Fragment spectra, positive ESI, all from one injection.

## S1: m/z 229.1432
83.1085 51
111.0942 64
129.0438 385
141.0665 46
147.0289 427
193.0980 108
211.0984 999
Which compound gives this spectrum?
Ion formula C12H21O4+; adduct and structure open. This scan alone may not settle the call. Some main peaks are unassigned, so the spectrum may be mixed. Eluted at 43 s.

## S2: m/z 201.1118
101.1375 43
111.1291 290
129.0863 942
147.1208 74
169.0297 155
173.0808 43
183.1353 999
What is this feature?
Best ion formula, uncertain: C10H17O4+. This scan alone may not settle the call. Some main peaks are unassigned, so the spectrum may be mixed. Eluted at 47 s.

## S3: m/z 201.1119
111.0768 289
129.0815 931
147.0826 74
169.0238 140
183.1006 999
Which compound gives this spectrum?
Best ion formula, uncertain: C10H17O4+. This scan alone may not settle the call. Some main peaks are unassigned, so the spectrum may be mixed. Eluted at 44 s.

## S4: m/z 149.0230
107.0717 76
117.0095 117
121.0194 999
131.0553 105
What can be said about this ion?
Best ion formula, uncertain: C8H5O3+. This scan alone may not settle the call. Some main peaks are unassigned, so the spectrum may be mixed. Eluted at 47 s.

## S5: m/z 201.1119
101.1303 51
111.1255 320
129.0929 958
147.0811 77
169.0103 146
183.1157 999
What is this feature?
Best ion formula, uncertain: C10H17O4+. This scan alone may not settle the call. Some main peaks are unassigned, so the spectrum may be mixed. Eluted at 48 s.

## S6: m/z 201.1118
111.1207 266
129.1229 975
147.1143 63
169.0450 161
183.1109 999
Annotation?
Best ion formula, uncertain: C10H17O4+. This scan alone may not settle the call. Some main peaks are unassigned, so the spectrum may be mixed. Eluted at 46 s.

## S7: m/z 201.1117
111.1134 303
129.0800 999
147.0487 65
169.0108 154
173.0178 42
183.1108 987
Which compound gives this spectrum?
Best ion formula, uncertain: C10H17O4+. This scan alone may not settle the call. Some main peaks are unassigned, so the spectrum may be mixed. Eluted at 42 s.

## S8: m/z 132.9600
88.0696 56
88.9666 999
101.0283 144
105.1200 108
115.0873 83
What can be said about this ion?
Reads as inorganic or metal-containing ion. This scan alone may not settle the call. Estimated probability 0.78. Eluted at 43 s.

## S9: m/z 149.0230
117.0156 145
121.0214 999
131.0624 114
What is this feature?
Best ion formula, uncertain: C8H5O3+. This scan alone may not settle the call. Some main peaks are unassigned, so the spectrum may be mixed. Eluted at 45 s.

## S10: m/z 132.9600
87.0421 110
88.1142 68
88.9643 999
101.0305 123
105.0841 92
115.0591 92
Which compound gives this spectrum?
Reads as inorganic or metal-containing ion. This scan alone may not settle the call. Estimated probability 0.78. Eluted at 49 s.

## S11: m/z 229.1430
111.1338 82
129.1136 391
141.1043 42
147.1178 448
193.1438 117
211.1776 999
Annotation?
Best ion formula, uncertain: C12H21O4+. This scan alone may not settle the call. Some main peaks are unassigned, so the spectrum may be mixed. Eluted at 46 s.

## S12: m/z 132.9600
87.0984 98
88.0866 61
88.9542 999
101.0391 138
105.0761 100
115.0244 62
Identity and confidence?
Reads as inorganic or metal-containing ion. This scan alone may not settle the call. Estimated probability 0.78. Eluted at 44 s.

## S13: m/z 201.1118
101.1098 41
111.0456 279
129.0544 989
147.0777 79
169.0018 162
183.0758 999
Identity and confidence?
Best ion formula, uncertain: C10H17O4+. This scan alone may not settle the call. Estimated probability 0.77. Eluted at 45 s.
Peak formulas, by exact mass: m/z 129.0544 C6H9O3+ (loss of C4H8O); m/z 111.0456 C6H7O2+ (loss of C4H10O2)

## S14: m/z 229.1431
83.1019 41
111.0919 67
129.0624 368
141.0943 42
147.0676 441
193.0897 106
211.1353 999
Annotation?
Ion C12H21O4+, likely [M+H]+ of C12H20O4; structure open. Eluted at 47 s.

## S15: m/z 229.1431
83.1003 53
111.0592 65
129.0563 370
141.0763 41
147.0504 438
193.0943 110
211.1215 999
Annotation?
Best ion formula, uncertain: C12H21O4+. This scan alone may not settle the call. Some main peaks are unassigned, so the spectrum may be mixed. Eluted at 44 s.

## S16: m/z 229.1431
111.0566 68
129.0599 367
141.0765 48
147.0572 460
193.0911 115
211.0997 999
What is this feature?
Ion formula C12H21O4+; adduct and structure open. This scan alone may not settle the call. Some main peaks are unassigned, so the spectrum may be mixed. Eluted at 48 s.

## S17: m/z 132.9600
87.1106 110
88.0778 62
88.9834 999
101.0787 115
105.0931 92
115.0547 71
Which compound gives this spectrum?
Reads as inorganic or metal-containing ion. This scan alone may not settle the call. Estimated probability 0.78. Eluted at 47 s.

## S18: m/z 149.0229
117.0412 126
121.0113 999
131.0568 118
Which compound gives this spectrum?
Best ion formula, uncertain: C8H5O3+. This scan alone may not settle the call. Some main peaks are unassigned, so the spectrum may be mixed. Eluted at 42 s.

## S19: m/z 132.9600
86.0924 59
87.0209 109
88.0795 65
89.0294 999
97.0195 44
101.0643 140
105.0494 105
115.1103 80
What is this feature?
Reads as inorganic or metal-containing ion. This scan alone may not settle the call. Estimated probability 0.78. Eluted at 48 s.

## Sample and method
Sample origin: Homo sapiens
MS platform: LTQ Orbitrap Velos (Thermo Scientific)
Material: maternal plasma
Title: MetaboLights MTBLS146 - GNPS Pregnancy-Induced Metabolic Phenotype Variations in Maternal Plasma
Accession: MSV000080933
